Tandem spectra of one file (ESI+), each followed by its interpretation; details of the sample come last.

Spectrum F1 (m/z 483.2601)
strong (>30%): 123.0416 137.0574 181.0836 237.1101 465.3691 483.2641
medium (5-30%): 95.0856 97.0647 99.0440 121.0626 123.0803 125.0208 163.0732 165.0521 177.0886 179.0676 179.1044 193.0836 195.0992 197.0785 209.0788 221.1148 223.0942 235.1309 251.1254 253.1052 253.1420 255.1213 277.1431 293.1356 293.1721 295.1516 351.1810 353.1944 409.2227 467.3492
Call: By mass alone: 99.0440 C5H7O2+, 97.0647 C6H9O+, 95.0856 C7H11+. Retention 7.6 min.

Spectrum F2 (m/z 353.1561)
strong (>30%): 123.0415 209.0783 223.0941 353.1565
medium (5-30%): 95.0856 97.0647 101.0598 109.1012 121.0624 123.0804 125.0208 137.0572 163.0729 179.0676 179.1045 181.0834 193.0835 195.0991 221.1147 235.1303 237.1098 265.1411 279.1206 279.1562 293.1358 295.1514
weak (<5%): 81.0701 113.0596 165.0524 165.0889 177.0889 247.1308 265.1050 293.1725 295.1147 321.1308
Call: Ion formula probably C16H26NaO7+. Estimated probability 0.59. Retention 7.0 min.
Peaks: 353.1565 precursor | 321.1308 C15H22NaO6+ | 295.1514 C14H24NaO5+ | 295.1147 C13H20NaO6+ | 293.1358 C14H22NaO5+ | 279.1562 C14H24NaO4+ | 279.1206 C13H20NaO5+ | 265.1411 C13H22NaO4+ | 265.1050 C12H18NaO5+ | 247.1308 C13H20NaO3+ | 237.1098 C11H18NaO4+ | 235.1303 C12H20NaO3+ | 223.0941 C10H16NaO4+ | 221.1147 C11H18NaO3+ | 209.0783 C9H14NaO4+ | 195.0991 C9H16NaO3+ | 193.0835 C9H14NaO3+ | 181.0834 C8H14NaO3+ | 179.1045 C9H16NaO2+ | 179.0676 C8H12NaO3+ | 177.0889 C9H14NaO2+ | 165.0889 C8H14NaO2+ | 165.0524 C7H10NaO3+ | 163.0729 C8H12NaO2+ | 137.0572 C6H10NaO2+ | 125.0208 C4H6NaO3+ | 121.0624 C6H10NaO+ | 113.0596 C6H9O2+ | 109.1012 C8H13+ | 101.0598 C5H9O2+ | 97.0647 C6H9O+ | 95.0856 C7H11+ | 81.0701 C6H9+

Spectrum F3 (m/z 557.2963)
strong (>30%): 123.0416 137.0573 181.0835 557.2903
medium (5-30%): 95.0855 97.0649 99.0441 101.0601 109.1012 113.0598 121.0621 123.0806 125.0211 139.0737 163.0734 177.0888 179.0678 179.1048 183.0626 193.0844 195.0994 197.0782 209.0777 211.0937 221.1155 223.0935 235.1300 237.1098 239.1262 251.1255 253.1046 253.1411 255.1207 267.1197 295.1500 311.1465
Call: By mass alone: 113.0598 C6H9O2+, 109.1012 C8H13+, 101.0601 C5H9O2+, 99.0441 C5H7O2+, 97.0649 C6H9O+, 95.0855 C7H11+. Retention 7.9 min.

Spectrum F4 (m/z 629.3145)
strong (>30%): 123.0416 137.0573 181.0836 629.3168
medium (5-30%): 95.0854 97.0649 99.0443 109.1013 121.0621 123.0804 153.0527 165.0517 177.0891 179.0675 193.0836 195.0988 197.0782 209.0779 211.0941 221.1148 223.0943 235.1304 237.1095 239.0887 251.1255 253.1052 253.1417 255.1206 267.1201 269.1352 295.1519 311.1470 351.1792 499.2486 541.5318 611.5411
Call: Candidate ion formulas, none certain: C29H50NaO13+ (92% of fragment height). By mass alone: 109.1013 C8H13+, 99.0443 C5H7O2+, 97.0649 C6H9O+, 95.0854 C7H11+. Retention 7.4 min.

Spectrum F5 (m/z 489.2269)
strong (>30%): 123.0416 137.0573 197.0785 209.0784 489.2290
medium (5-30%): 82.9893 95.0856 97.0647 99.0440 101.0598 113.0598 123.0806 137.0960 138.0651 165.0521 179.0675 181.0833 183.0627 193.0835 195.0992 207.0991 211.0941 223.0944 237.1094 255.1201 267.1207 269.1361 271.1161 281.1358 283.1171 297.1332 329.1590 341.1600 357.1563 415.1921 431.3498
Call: By mass alone: 113.0598 C6H9O2+, 101.0598 C5H9O2+, 99.0440 C5H7O2+, 97.0647 C6H9O+, 95.0856 C7H11+. Retention 7.4 min.

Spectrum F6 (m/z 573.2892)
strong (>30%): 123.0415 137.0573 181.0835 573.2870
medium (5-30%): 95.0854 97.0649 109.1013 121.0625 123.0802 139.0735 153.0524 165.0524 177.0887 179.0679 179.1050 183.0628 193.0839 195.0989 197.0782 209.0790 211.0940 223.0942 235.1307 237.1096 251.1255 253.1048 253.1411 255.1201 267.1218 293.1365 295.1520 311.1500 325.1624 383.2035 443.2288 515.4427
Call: Candidate ion formulas, none certain: C26H46NaO12+ (100% of fragment height). By mass alone: 109.1013 C8H13+, 97.0649 C6H9O+, 95.0854 C7H11+. Retention 7.3 min.

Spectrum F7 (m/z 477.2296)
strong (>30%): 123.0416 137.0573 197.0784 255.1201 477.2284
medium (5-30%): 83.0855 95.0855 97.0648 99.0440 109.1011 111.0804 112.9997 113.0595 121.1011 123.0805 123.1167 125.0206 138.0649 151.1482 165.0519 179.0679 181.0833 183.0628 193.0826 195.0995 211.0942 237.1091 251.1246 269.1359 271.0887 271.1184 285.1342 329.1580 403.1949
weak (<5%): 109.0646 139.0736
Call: Ion formula probably C20H38NaO11+. Estimated probability 0.56. Retention 7.5 min.
Peaks: 477.2284 precursor | 329.1580 C14H26NaO7+ | 269.1359 C12H22NaO5+ | 255.1201 C11H20NaO5+ | 251.1246 C12H20NaO4+ | 237.1091 C11H18NaO4+ | 211.0942 C9H16NaO4+ | 197.0784 C8H14NaO4+ | 195.0995 C9H16NaO3+ | 193.0826 C9H14NaO3+ | 183.0628 C7H12NaO4+ | 181.0833 C8H14NaO3+ | 179.0679 C8H12NaO3+ | 165.0519 C7H10NaO3+ | 151.1482 C11H19+ | 139.0736 C6H12NaO2+ | 137.0573 C6H10NaO2+ | 125.0206 C4H6NaO3+ | 123.1167 C9H15+ | 113.0595 C6H9O2+ | 111.0804 C7H11O+ | 109.1011 C8H13+ | 109.0646 C7H9O+ | 99.0440 C5H7O2+ | 97.0648 C6H9O+ | 95.0855 C7H11+ | 83.0855 C6H11+

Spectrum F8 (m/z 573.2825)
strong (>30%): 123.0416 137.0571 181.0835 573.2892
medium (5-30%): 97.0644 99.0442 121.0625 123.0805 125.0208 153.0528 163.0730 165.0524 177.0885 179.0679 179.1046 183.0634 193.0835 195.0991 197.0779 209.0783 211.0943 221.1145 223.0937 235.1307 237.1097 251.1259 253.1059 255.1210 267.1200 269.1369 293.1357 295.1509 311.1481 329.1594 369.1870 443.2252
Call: Candidate ion formulas, none certain: C33H42NaO7+ (96% of fragment height). By mass alone: 99.0442 C5H7O2+, 97.0644 C6H9O+. Retention 7.6 min.

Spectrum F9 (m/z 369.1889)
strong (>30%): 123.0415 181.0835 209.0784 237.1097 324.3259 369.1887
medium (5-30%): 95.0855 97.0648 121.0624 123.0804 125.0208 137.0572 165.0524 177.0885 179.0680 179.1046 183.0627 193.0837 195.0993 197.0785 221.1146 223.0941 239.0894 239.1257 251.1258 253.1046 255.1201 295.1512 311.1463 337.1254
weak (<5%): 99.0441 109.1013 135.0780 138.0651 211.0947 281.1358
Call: C17H30NaO7+; most likely C17H30O7 as [M+Na]+. No structure assigned. Estimated probability 0.85. Retention 7.6 min.
Peaks: 369.1887 precursor | 311.1463 C14H24NaO6+ | 295.1512 C14H24NaO5+ | 281.1358 C13H22NaO5+ | 255.1201 C11H20NaO5+ | 253.1046 C11H18NaO5+ | 251.1258 C12H20NaO4+ | 239.1257 C11H20NaO4+ | 239.0894 C10H16NaO5+ | 237.1097 C11H18NaO4+ | 223.0941 C10H16NaO4+ | 221.1146 C11H18NaO3+ | 211.0947 C9H16NaO4+ | 209.0784 C9H14NaO4+ | 197.0785 C8H14NaO4+ | 195.0993 C9H16NaO3+ | 193.0837 C9H14NaO3+ | 183.0627 C7H12NaO4+ | 181.0835 C8H14NaO3+ | 179.1046 C9H16NaO2+ | 179.0680 C8H12NaO3+ | 177.0885 C9H14NaO2+ | 165.0524 C7H10NaO3+ | 137.0572 C6H10NaO2+ | 135.0780 C7H12NaO+ | 125.0208 C4H6NaO3+ | 121.0624 C6H10NaO+ | 109.1013 C8H13+ | 99.0441 C5H7O2+ | 97.0648 C6H9O+ | 95.0855 C7H11+

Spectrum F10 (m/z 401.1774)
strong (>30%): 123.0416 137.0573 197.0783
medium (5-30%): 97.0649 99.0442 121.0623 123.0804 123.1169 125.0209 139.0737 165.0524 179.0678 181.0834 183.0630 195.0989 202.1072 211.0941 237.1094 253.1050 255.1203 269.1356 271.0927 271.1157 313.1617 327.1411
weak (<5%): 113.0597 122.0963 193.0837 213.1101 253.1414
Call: C17H30NaO9+; most likely C17H30O9 as [M+Na]+. No structure assigned. Estimated probability 0.86. Retention 7.6 min.
Peaks: 327.1411 C14H24NaO7+ | 313.1617 C14H26NaO6+ | 271.1157 C11H20NaO6+ | 269.1356 C12H22NaO5+ | 255.1203 C11H20NaO5+ | 253.1414 C12H22NaO4+ | 253.1050 C11H18NaO5+ | 237.1094 C11H18NaO4+ | 213.1101 C9H18NaO4+ | 211.0941 C9H16NaO4+ | 197.0783 C8H14NaO4+ | 195.0989 C9H16NaO3+ | 193.0837 C9H14NaO3+ | 183.0630 C7H12NaO4+ | 181.0834 C8H14NaO3+ | 179.0678 C8H12NaO3+ | 165.0524 C7H10NaO3+ | 139.0737 C6H12NaO2+ | 137.0573 C6H10NaO2+ | 125.0209 C4H6NaO3+ | 123.1169 C9H15+ | 121.0623 C6H10NaO+ | 113.0597 C6H9O2+ | 99.0442 C5H7O2+ | 97.0649 C6H9O+

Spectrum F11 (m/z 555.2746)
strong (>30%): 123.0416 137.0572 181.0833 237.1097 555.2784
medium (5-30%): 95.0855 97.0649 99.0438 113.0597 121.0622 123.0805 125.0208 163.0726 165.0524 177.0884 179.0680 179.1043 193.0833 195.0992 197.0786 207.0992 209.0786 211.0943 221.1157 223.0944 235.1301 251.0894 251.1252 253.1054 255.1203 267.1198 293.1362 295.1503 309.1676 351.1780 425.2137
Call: By mass alone: 113.0597 C6H9O2+, 99.0438 C5H7O2+, 97.0649 C6H9O+, 95.0855 C7H11+. Retention 7.1 min.

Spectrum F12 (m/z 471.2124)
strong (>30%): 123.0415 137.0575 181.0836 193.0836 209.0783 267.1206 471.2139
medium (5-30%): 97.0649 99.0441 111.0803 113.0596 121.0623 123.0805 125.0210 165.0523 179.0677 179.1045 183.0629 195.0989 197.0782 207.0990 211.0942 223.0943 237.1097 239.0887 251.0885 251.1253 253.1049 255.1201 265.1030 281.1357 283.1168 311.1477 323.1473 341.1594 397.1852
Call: By mass alone: 113.0596 C6H9O2+, 111.0803 C7H11O+, 99.0441 C5H7O2+, 97.0649 C6H9O+. Retention 7.3 min.

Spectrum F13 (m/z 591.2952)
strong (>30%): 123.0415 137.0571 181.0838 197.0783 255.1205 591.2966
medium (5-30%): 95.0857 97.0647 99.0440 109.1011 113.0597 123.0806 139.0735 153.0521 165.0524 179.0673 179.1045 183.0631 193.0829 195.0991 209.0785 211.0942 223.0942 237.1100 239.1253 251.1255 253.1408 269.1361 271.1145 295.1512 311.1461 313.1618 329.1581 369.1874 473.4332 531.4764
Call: Candidate ion formulas, none certain: C33H44NaO8+ (100% of fragment height). By mass alone: 113.0597 C6H9O2+, 109.1011 C8H13+, 99.0440 C5H7O2+, 97.0647 C6H9O+, 95.0857 C7H11+. Retention 7.4 min.

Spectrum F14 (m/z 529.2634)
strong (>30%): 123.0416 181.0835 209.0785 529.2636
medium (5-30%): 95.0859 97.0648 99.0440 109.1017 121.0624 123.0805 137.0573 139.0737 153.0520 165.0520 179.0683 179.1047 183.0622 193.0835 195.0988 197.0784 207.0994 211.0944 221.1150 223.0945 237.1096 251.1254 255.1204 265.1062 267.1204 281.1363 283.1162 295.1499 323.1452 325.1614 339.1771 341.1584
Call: Candidate ion formulas, none certain: C24H42NaO11+ (100% of fragment height). By mass alone: 109.1017 C8H13+, 99.0440 C5H7O2+, 97.0648 C6H9O+, 95.0859 C7H11+. Retention 6.9 min.

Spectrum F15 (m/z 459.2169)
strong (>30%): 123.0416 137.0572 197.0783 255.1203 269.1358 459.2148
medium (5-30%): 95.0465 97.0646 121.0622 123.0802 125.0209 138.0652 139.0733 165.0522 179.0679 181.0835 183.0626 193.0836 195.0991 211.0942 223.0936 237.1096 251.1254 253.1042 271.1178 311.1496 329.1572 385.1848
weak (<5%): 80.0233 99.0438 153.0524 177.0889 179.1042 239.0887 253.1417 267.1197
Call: Reads as magnesium adduct ion (MgC16H38N3O8Cl+). Estimated probability 0.57. Retention 7.1 min.

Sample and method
Instrument: Q Exactive
Run type: pooled QC
Method: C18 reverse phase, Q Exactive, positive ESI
Project: Lab ETNP 2017 and 2018
MassIVE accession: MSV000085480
